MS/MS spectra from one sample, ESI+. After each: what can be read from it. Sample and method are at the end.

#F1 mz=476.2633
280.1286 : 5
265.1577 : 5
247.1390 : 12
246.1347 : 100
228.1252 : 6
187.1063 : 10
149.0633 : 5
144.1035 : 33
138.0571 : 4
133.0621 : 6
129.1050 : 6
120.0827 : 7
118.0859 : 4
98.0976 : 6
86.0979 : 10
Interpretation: Low-mass fragments fit 98.0976 C6H12N+, 86.0979 C5H12N+. RT 2.9 min.

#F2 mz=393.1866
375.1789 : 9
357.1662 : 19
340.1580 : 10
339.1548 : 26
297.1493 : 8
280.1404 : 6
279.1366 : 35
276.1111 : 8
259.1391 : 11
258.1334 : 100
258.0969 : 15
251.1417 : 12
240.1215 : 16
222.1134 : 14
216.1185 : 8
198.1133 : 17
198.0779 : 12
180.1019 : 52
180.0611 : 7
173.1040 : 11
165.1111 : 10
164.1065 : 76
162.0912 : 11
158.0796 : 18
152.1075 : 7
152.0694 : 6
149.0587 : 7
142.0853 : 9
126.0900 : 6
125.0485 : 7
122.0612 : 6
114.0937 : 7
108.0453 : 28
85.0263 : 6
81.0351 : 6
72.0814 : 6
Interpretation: Precursor loses 2 H2O to 357.1662, 3 H2O to 339.1548. Low-mass fragments fit 72.0814 C4H10N+. Candidate ion formulas, none certain: C16H29N2O9+ (96% of fragment height). RT 0.6 min.

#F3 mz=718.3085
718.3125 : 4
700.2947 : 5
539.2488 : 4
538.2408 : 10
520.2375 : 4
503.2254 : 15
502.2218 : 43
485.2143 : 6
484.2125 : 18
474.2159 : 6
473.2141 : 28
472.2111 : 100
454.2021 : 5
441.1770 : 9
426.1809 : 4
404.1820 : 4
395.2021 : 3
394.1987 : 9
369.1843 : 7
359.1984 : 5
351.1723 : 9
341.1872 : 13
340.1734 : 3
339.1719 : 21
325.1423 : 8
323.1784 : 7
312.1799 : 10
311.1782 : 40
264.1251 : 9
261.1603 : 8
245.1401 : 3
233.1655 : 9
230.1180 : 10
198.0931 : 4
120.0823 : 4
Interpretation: Candidate ion formulas, none certain: C36H48NO14+ (96% of fragment height). The first would be C36H47NO14 as [M+H]+. If C36H48NO14+: main product ions: 700.2947 C36H46NO13+, 538.2408 C30H36NO8+, 441.1770 C21H29O10+, 369.1843 C26H25O2+, 359.1984 C25H27O2+, 351.1723 C26H23O+, 341.1872 C25H25O+, 339.1719 C25H23O+, 325.1423 C20H21O4+, 323.1784 C25H23+, 311.1782 C24H23+, 264.1251 C14H18NO4+, 230.1180 C14H16NO2+, 120.0823 C8H10N+. RT 2.6 min.

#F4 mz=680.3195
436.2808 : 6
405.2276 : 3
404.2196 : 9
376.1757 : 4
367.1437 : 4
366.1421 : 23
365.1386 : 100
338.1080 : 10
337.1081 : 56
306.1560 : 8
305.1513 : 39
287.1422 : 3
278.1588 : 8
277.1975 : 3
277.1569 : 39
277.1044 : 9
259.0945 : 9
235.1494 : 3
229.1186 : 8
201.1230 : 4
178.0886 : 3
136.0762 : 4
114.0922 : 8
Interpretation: C31H46N5O12+; most likely C31H45N5O12 as [M+H]+. No structure assigned. This scan alone may not settle the call. Confidence 0.80. RT 3.4 min.
Fragment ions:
  114.0922 C6H12NO+
  136.0762 C8H10NO+
  229.1186 C10H17N2O4+
Ranked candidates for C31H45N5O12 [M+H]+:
  CC(=O)NC(C(=O)NC(Cc1ccc(O)cc1)C(=O)NC(C(=O)NC(CCC(=O)O)C(=O)NC(CCC(=O)O)C(=O)O)C(C)C)C(C)C (in silico) (10%)
  none of these (90%)

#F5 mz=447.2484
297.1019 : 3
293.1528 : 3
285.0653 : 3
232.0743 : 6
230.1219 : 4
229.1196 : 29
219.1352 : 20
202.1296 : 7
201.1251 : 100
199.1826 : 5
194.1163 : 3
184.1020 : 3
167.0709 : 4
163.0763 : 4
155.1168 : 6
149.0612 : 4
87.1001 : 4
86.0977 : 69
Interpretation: [M+H]+ of C19H34N4O8; a weak lead is Asp-Leu-Leu-Ser, CC(C)CC(NC(=O)C(N)CC(=O)O)C(=O)NC(CC(C)C)C(=O)NC(CO)C(=O)O or something close to it. Class: Polypeptides. Confidence 0.52. RT 2.8 min.
Fragment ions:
  86.0977 C5H12N+
  149.0612 C9H9O2+
  155.1168 C8H15N2O+
  163.0763 C10H11O2+
  167.0709 C9H11O3+
  199.1826 C11H23N2O+
  201.1251 C9H17N2O3+
  219.1352 C9H19N2O4+
  229.1196 C10H17N2O4+

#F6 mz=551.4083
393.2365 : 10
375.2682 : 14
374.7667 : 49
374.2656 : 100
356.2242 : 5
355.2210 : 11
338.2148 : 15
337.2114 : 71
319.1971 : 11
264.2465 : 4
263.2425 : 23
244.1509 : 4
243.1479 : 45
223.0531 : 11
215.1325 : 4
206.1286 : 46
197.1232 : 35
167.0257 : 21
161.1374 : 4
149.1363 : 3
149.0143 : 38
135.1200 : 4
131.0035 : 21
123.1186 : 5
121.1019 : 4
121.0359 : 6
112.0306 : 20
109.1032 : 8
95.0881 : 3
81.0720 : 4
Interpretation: Low-mass fragments fit 123.1186 C9H15+, 109.1032 C8H13+. RT 7.6 min.

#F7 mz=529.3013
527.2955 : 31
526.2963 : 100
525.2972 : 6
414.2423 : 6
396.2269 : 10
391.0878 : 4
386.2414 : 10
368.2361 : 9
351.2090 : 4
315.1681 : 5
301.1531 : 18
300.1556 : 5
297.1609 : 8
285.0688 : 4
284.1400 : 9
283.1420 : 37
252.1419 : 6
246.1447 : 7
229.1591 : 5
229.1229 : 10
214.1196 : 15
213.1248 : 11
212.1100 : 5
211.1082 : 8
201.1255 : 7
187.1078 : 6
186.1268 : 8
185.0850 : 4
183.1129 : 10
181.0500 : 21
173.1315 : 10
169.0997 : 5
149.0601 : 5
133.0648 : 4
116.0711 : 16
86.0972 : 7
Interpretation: Low-mass fragments fit 116.0711 C5H10NO2+, 86.0972 C5H12N+. RT 3.2 min.

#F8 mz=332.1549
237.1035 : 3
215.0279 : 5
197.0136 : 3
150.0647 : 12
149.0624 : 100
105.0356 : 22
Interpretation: No annotation. RT 7.7 min.

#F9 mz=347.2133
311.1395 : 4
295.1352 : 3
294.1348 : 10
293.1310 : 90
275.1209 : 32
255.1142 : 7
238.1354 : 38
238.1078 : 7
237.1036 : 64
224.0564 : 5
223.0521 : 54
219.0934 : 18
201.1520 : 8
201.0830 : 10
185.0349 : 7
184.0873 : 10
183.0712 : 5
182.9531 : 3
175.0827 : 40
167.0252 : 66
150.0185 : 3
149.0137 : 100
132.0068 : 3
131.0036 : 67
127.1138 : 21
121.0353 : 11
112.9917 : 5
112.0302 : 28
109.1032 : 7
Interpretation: Low-mass fragments fit 127.1138 C8H15O+, 109.1032 C8H13+. RT 4.8 min.

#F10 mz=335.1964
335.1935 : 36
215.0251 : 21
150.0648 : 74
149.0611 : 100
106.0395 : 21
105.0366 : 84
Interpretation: Ion formula probably C18H27N2O4+. Confidence 0.52. RT 7.8 min.
Fragment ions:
  149.0611 C9H9O2+ (C9H18N2O2 lost)
  335.1935 precursor
Ranked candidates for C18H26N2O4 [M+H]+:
  Proglumide, CCCN(CCC)C(=O)C(CCC(=O)O)NC(=O)c1ccccc1 (34%)
  none of these (66%)

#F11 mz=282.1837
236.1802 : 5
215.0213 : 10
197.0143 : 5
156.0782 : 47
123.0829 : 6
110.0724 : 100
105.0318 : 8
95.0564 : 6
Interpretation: [M+H]+ of C14H23N3O3; probably 3-(1H-imidazol-5-yl)-2-(octanoylamino)propanoic acid, CCCCCCCC(=O)NC(Cc1cnc[nH]1)C(=O)O or a near isomer. Class: Carboxylic acids and derivatives. Confidence 0.88. RT 3.5 min.
Fragment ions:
  110.0724 C5H8N3+ (C9H16O3 lost)
  156.0782 C6H10N3O2+ (C8H14O lost)
Ranked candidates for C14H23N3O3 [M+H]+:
  3-(1H-imidazol-5-yl)-2-(octanoylamino)propanoic acid, CCCCCCCC(=O)NC(Cc1cnc[nH]1)C(=O)O (18%)
  none of these (82%)

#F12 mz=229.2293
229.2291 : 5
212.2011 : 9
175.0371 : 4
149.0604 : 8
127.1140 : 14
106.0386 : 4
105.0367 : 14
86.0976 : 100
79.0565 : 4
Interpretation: Candidate ion formulas, none certain: C13H29N2O+ (44% of fragment height). The first would be C13H28N2O as [M+H]+. If C13H29N2O+: fragments: 212.2011 C13H26NO+, 86.0976 C5H12N+. RT 3.8 min.

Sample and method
Species: Homo sapiens
MS platform: maXis
Preparation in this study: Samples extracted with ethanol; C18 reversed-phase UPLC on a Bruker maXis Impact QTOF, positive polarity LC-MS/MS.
Material: feces
Clinical group: healthy late preterm infant
Method: C18 RP-UPLC maXis Impact positive mode
Keywords: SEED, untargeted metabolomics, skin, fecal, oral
